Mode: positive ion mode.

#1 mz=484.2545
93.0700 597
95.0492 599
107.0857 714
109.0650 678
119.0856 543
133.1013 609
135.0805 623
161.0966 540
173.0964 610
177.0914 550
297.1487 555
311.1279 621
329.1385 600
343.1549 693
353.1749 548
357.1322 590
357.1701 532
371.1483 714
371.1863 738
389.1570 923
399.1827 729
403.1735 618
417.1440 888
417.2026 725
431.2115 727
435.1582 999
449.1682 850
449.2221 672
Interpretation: Composition C24H38NO9+; not identified further. It comes off at 7.3 min.

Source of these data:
Source given for the study: Ocean Environmental Samples
Mass spectrometer: Q Exactive
Study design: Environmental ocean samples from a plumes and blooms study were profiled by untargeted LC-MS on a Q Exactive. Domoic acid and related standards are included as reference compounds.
Run details: method: Q Exactive LC-MS
Project: 220420 PlumesBlooms EnvMetabOrbi
